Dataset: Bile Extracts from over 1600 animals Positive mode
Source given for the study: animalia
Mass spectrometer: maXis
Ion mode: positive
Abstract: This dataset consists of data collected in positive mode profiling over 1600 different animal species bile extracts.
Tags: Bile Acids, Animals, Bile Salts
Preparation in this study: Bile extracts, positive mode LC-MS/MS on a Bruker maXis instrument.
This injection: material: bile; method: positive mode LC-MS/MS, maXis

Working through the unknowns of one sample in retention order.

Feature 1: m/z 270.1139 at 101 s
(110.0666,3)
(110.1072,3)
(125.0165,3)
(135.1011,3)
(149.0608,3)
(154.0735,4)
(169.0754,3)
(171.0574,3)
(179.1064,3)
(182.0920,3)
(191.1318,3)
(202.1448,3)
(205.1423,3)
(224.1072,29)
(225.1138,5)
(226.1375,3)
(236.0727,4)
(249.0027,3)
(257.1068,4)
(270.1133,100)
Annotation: Formula candidates: C16H16NO3+, score 0.62. The first would be C16H15NO3 as [M+H]+. Assuming C16H16NO3+: main product ions: 236.0727 C15H10NO2+, 224.1072 C15H14NO+, 149.0608 C9H9O2+. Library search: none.

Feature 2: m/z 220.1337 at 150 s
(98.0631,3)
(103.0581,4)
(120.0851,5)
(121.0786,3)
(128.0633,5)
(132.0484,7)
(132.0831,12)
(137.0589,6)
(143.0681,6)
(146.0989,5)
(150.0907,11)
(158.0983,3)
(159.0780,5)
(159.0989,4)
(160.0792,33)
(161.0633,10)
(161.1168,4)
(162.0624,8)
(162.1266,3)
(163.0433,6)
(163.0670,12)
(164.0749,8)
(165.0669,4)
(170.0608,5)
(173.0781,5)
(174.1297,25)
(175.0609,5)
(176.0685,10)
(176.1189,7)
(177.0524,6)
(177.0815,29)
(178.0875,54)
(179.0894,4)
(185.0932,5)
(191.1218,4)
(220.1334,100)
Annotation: Tentative composition C13H18NO2+.

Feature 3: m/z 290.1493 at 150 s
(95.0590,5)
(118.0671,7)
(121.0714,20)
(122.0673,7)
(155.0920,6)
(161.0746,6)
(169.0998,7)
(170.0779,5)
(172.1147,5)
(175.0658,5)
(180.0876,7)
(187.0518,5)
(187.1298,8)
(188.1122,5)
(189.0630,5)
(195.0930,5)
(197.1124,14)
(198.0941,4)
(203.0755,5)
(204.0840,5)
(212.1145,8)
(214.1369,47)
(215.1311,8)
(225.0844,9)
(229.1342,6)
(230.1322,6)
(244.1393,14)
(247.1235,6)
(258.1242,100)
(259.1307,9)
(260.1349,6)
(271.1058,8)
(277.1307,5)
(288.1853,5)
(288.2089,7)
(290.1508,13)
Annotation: Ion C15H20N3O3+, likely [M+H]+ of C15H19N3O3; structure open. Confidence 0.79.
Fragment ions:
  95.0590 C5H7N2+
  118.0671 C8H8N+
  169.0998 C13H13+
  187.0518 C10H7N2O2+
  195.0930 C13H11N2+ (loss of C2H9NO3)
  229.1342 C14H17N2O+ (loss of CH3NO2)
  258.1242 C14H16N3O2+ (loss of CH4O)
  290.1508 C15H20N3O3+ precursor

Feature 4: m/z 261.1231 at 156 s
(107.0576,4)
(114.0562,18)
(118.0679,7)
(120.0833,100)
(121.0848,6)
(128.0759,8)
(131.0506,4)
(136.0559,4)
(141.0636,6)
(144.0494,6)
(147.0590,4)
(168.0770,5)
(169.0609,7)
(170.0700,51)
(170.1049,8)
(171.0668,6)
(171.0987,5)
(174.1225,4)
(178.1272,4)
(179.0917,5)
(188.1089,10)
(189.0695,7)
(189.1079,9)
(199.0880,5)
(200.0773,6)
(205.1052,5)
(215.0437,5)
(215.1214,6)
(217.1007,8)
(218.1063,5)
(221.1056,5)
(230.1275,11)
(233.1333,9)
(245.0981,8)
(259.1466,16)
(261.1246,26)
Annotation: Ion C14H17N2O3+, likely [M+H]+ of C14H16N2O3; structure open. Much of the strong signal is not assigned to this ion.

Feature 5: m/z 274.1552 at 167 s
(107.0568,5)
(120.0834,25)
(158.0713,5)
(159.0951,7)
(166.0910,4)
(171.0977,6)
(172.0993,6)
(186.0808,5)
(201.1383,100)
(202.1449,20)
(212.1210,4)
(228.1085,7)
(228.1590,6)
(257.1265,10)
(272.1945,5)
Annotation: Formula candidates: C15H20N3O2+, score 0.83. The first would be C15H19N3O2 as [M+H]+. Assuming C15H20N3O2+: fragments: 257.1265 C15H17N2O2+, 201.1383 C13H17N2+, 158.0713 C9H8N3+. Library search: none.

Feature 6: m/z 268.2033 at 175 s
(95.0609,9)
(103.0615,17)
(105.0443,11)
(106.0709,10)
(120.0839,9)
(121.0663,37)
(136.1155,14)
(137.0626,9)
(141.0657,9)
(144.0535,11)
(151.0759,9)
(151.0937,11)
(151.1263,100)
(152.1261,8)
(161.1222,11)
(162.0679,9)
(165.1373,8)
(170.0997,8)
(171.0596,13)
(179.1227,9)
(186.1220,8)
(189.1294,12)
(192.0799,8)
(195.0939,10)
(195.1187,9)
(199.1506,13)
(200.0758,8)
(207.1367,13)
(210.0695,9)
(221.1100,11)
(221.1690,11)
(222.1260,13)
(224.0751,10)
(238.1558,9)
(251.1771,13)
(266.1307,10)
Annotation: Neutral losses: NH3 to 251.1771. Small ions: 95.0609 C5H7N2+. Formula candidates: C12H31NO3P+, score 0.37. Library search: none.

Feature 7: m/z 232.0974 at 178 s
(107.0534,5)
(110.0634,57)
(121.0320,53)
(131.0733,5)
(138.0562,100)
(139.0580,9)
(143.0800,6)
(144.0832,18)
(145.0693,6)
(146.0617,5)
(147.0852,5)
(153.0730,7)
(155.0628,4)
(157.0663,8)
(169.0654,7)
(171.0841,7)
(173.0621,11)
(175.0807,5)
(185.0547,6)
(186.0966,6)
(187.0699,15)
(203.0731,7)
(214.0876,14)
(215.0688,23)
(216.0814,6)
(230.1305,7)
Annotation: Tentative composition C13H14NO3+. This spectrum alone may not be enough to confirm it. Much of the strong signal is not assigned to this ion.

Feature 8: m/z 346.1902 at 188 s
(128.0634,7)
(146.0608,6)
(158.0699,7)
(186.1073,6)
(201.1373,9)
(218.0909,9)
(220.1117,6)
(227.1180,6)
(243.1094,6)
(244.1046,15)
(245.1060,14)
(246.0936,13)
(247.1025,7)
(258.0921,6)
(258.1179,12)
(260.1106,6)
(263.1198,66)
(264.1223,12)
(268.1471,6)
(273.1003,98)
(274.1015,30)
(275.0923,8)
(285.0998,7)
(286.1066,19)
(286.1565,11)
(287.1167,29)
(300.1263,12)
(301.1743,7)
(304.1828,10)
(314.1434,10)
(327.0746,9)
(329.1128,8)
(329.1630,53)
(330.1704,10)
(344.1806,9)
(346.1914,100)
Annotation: Tentative composition C22H24N3O+. Confidence 0.51.
Fragment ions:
  146.0608 C9H8NO+
  158.0699 C9H8N3+
  201.1373 C13H17N2+
  220.1117 C16H14N+
  227.1180 C14H15N2O+
  245.1060 C17H13N2+
  246.0936 C17H12NO+
  258.0921 C18H12NO+ (loss of C4H12N2)
  263.1198 C17H15N2O+ (loss of C5H9N)
  268.1471 C16H18N3O+ (loss of C6H6)
  273.1003 C18H13N2O+ (loss of C4H11N)
  286.1565 C21H20N+ (loss of CH4N2O)
  287.1167 C19H15N2O+ (loss of C3H9N)
  304.1828 C20H22N3+ (loss of C2H2O)
  329.1630 C22H21N2O+ (loss of NH3)
  346.1914 C22H24N3O+ precursor

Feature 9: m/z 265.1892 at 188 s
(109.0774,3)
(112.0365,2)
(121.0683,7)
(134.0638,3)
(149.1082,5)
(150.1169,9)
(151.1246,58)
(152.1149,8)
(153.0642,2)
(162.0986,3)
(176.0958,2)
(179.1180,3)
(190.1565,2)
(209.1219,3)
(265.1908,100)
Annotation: Formula candidates: C15H25N2O2+, score 0.66. The first would be C15H24N2O2 as [M+H]+. Assuming C15H25N2O2+: fragment formulas: 179.1180 C10H15N2O+, 151.1246 C9H15N2+, 149.1082 C9H13N2+, 109.0774 C6H9N2+. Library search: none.

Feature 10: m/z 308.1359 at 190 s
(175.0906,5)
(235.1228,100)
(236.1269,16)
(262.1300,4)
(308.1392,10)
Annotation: Formula candidates: C11H23N3O5P+, score 0.09. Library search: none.

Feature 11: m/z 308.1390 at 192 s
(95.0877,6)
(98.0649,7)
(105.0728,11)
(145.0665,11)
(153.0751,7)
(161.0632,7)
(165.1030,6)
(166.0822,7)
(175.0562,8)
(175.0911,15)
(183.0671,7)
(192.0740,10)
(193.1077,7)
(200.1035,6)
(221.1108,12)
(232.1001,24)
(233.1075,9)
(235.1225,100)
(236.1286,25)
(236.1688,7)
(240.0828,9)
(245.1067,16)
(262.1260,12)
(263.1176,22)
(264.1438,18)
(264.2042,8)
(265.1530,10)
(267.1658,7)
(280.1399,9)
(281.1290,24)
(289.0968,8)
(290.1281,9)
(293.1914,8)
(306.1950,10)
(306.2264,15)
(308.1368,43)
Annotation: Tentative composition C18H18N3O2+. Confidence 0.52.
Fragment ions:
  145.0665 C10H9O+
  165.1030 C9H13N2O+
  233.1075 C16H13N2+ (loss of C2H5NO2)
  235.1225 C16H15N2+ (loss of C2H3NO2)
  245.1067 C17H13N2+ (loss of CH5NO2)
  263.1176 C17H15N2O+ (loss of CH3NO)
  281.1290 C17H17N2O2+ (loss of HCN)
  290.1281 C18H16N3O+ (loss of H2O)
  308.1368 C18H18N3O2+ precursor

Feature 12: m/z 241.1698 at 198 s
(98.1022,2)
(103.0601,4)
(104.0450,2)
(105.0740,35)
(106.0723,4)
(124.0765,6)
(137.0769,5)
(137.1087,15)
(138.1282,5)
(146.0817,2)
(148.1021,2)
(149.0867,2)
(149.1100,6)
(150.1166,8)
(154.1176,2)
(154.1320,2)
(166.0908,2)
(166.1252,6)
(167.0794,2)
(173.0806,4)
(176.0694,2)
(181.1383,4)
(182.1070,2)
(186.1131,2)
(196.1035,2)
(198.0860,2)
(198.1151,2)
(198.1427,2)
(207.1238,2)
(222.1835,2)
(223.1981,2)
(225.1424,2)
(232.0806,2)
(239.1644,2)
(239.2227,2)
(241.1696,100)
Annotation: Tentative composition C16H21N2+.

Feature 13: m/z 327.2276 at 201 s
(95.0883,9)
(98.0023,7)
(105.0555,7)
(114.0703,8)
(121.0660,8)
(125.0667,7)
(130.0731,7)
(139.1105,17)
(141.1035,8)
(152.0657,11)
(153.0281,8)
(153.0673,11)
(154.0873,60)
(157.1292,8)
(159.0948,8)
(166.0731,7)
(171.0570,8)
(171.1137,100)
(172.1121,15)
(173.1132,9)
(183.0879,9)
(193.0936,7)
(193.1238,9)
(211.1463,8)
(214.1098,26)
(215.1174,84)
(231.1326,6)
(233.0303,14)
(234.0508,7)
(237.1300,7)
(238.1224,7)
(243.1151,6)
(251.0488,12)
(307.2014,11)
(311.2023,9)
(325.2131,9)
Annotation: Formula candidates: C17H31N2O4+, score 0.44. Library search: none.

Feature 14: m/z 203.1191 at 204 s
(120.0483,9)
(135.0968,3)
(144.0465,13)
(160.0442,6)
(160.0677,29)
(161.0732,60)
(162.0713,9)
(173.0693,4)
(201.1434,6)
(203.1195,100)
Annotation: Tentative composition C12H15N2O+. This scan alone may not settle the call.

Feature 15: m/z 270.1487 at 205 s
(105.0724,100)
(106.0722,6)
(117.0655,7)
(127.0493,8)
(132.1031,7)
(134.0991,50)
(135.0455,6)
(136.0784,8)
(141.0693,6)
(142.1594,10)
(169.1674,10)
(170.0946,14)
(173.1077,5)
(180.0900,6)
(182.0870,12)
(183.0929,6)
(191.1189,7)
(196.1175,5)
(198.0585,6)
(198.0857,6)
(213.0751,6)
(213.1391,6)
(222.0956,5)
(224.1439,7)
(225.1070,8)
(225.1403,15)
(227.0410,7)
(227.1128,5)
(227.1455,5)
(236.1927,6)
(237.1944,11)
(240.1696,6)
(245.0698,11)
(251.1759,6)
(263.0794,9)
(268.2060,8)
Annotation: Tentative composition C17H20NO2+. Much of the strong signal is not assigned to this ion.

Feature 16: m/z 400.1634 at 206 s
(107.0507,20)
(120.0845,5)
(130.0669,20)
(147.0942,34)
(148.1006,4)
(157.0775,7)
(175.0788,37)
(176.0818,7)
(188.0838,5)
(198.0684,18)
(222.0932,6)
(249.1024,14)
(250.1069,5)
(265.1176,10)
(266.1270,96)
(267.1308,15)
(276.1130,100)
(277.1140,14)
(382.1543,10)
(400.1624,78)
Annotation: Ion C24H22N3O3+, likely [M+H]+ of C24H21N3O3; structure open. Confidence 0.75.
Fragment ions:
  107.0507 C7H7O+
  130.0669 C9H8N+
  157.0775 C10H9N2+
  222.0932 C15H12NO+
  249.1024 C16H13N2O+
  266.1270 C16H16N3O+
  276.1130 C17H14N3O+
  382.1543 C24H20N3O2+ (loss of H2O)
  400.1624 C24H22N3O3+ precursor
